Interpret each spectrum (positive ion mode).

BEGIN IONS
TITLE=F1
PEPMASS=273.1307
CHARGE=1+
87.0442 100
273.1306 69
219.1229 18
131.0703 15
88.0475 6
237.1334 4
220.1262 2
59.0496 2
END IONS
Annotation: Tentative composition C11H22NaO6+. It comes off at 45 s.
Fragment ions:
87.0442 C4H7O2+ (loss of C7H15NaO4)
131.0703 C6H11O3+ (loss of C5H11NaO3)
219.1229 C10H19O5+ (loss of CH3NaO)
237.1334 C10H21O6+ (loss of CHNa)
273.1306 precursor

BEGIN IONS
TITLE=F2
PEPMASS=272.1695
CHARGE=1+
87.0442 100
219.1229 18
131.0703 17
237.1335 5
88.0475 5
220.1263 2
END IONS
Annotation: C10H26NO7+; most likely C10H22O7 as [M+NH4]+. No structure assigned. It comes off at 43 s.
Fragment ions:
87.0442 C4H7O2+ (loss of C6H19NO5)
131.0703 C6H11O3+ (loss of C4H15NO4)
219.1229 C10H19O5+ (loss of 2 H2O + NH3)
237.1335 C10H21O6+ (loss of H2O + NH3)

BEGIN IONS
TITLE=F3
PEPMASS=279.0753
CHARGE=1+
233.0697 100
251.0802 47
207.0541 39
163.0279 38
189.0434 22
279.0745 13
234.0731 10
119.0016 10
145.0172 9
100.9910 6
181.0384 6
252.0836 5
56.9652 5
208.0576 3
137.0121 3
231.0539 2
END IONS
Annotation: Likely metal adduct ion. It comes off at 37 s.

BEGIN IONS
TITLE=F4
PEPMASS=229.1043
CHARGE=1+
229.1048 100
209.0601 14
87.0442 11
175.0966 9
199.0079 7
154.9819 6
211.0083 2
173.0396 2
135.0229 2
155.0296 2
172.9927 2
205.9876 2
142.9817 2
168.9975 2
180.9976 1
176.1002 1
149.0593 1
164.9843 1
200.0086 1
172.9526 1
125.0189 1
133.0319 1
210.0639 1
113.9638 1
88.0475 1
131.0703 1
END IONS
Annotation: Composition C9H18NaO5+; not identified further. A better scan would help confirm this. It comes off at 43 s.

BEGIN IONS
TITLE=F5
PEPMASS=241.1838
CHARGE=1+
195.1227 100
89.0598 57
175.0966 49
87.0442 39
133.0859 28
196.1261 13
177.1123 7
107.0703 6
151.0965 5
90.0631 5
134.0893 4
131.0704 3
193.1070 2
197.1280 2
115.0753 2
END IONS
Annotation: Likely 3,6,9,12-Tetraoxatetradecan-1-ol, CCOCCOCCOCCOCCO (C10H22O5, [M+NH4]+). Likely class: Organooxygen compounds. The selected precursor is its M+1 isotope peak. It comes off at 44 s.

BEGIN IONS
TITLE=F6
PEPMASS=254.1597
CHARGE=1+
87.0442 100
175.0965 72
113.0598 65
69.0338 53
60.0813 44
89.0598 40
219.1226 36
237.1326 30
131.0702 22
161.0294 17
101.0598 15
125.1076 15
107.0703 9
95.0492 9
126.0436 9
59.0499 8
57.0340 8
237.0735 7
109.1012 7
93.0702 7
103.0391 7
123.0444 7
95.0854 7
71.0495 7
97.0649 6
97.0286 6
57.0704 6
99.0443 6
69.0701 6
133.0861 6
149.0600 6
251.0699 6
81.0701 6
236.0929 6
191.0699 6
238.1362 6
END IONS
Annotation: Composition C10H24NO6+; not identified further. A better scan would help confirm this. It comes off at 33 s.
Fragment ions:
57.0340 C3H5O+ (loss of C7H19NO5)
57.0704 C4H9+ (loss of C6H15NO6)
59.0499 C3H7O+ (loss of C7H17NO5)
69.0338 C4H5O+ (loss of C6H19NO5)
69.0701 C5H9+ (loss of C5H15NO6)
71.0495 C4H7O+ (loss of C6H17NO5)
81.0701 C6H9+ (loss of C4H15NO6)
87.0442 C4H7O2+ (loss of C6H17NO4)
89.0598 C4H9O2+ (loss of C6H15NO4)
93.0702 C7H9+ (loss of C3H15NO6)
95.0492 C6H7O+ (loss of C4H17NO5)
95.0854 C7H11+ (loss of C3H13NO6)
97.0286 C5H5O2+ (loss of C5H19NO4)
97.0649 C6H9O+ (loss of C4H15NO5)
99.0443 C5H7O2+ (loss of C5H17NO4)
101.0598 C5H9O2+ (loss of C5H15NO4)
103.0391 C4H7O3+ (loss of C6H17NO3)
107.0703 C4H11O3+ (loss of C6H13NO3)
109.1012 C8H13+ (loss of C2H11NO6)
113.0598 C6H9O2+ (loss of C4H15NO4)
123.0444 C7H7O2+ (loss of C3H17NO4)
131.0702 C6H11O3+ (loss of C4H13NO3)
175.0965 C8H15O4+ (loss of C2H9NO2)
219.1226 C10H19O5+ (loss of H2O + NH3)
237.1326 C10H21O6+ (loss of NH3)

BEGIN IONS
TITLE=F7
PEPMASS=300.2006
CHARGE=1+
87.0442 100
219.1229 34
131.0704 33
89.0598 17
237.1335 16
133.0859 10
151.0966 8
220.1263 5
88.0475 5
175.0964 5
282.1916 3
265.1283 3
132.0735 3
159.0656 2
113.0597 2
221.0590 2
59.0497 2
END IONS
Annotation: Tentatively Hexaethylene glycol, OCCOCCOCCOCCOCCOCCO (C12H26O7, [M+NH4]+). It comes off at 43 s.
Structure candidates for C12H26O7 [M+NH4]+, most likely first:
0.59 Hexaethylene glycol, OCCOCCOCCOCCOCCOCCO
0.41 none of these
Fragment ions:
87.0442 C4H7O2+
89.0598 C4H9O2+
131.0704 C6H11O3+ (loss of C6H19NO4)
151.0966 C6H15O4+ (loss of C6H15NO3)
219.1229 C10H19O5+ (loss of C2H11NO2)
237.1335 C10H21O6+ (loss of C2H9NO)

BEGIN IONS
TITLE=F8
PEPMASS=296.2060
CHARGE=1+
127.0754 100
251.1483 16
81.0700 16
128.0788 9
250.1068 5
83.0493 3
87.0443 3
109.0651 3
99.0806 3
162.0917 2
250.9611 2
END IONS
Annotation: Neutral losses: C2H7N to 251.1483. Low-mass fragments fit 81.0700 C6H9+. Formula candidates: C13H30NO6+ (score 0.49, explains 71%). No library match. It comes off at 46 s.

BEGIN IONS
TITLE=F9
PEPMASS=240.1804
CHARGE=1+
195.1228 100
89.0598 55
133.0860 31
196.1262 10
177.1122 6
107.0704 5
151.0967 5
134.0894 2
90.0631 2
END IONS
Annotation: Likely 3,6,9,12-Tetraoxatetradecan-1-ol, CCOCCOCCOCCOCCO (C10H22O5, [M+NH4]+). Likely class: Organooxygen compounds. It comes off at 34 s.
Structure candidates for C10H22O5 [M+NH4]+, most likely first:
0.73 3,6,9,12-Tetraoxatetradecan-1-ol, CCOCCOCCOCCOCCO
0.27 none of these
Fragment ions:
89.0598 C4H9O2+ (loss of C6H17NO3)
107.0704 C4H11O3+ (piece *OCCOCCO)
151.0967 C6H15O4+ (piece *OCCOCCOCCO)
195.1228 C8H19O5+ (loss of C2H7N)

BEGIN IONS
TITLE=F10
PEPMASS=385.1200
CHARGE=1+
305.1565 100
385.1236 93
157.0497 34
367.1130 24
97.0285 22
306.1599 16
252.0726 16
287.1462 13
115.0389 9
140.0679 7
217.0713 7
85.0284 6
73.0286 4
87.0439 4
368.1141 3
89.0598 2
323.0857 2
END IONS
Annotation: Low-mass fragments fit 115.0389 C5H7O3+, 85.0284 C4H5O2+. No formula scored well. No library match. It comes off at 45 s.

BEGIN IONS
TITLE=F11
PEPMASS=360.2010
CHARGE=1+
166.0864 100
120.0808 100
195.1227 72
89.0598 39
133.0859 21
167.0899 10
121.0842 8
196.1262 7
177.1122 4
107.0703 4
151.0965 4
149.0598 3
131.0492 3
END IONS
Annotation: Formula candidates: C17H30NO7+ (score 0.76, explains 86%). Assuming C17H30NO7+: fragment formulas: 195.1227 C8H19O5+, 166.0864 C9H12NO2+, 107.0703 C4H11O3+, 89.0598 C4H9O2+. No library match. It comes off at 35 s.

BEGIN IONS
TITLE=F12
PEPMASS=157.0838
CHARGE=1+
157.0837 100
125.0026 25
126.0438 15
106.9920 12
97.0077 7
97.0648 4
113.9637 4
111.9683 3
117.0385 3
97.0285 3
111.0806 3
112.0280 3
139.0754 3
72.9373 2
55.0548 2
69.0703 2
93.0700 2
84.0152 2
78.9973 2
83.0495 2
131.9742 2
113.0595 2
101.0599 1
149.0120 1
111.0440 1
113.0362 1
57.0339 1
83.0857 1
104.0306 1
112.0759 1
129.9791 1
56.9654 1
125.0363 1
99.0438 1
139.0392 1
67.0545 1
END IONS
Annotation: Tentative composition C6H14NaO3+. It comes off at 44 s.

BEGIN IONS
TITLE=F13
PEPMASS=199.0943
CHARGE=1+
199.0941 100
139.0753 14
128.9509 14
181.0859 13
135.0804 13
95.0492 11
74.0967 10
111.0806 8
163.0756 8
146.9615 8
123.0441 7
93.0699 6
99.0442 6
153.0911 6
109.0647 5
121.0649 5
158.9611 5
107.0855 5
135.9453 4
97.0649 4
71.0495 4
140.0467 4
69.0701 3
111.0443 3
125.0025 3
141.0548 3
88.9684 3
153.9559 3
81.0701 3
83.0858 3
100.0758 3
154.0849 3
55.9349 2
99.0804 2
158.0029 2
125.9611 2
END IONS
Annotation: Low-mass fragments fit 83.0858 C6H11+, 69.0701 C5H9+. No formula scored well. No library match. It comes off at 45 s.

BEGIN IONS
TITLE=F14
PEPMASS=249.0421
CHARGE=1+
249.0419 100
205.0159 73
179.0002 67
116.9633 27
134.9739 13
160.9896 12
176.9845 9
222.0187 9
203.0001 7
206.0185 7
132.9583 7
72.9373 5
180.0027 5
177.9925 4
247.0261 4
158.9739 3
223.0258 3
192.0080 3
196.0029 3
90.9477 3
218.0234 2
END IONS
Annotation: Formula candidates: C9H13O6S+ (score 0.32, explains 86%). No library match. It comes off at 36 s.

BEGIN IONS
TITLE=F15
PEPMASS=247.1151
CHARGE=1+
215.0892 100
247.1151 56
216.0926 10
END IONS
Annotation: Tentative composition C9H20NaO6+. A better scan would help confirm this. It comes off at 45 s.
Fragment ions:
215.0892 C8H16NaO5+ (loss of CH4O)
247.1151 precursor

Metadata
Sample origin: Homo sapiens
Acquired on: Q Exactive
Sample: material: feces; method: C18 reverse phase, positive ESI, Q Exactive; extract: ethanol-water (9:1)
Tags: SEED, untargeted metabolomics, fecal
Accession: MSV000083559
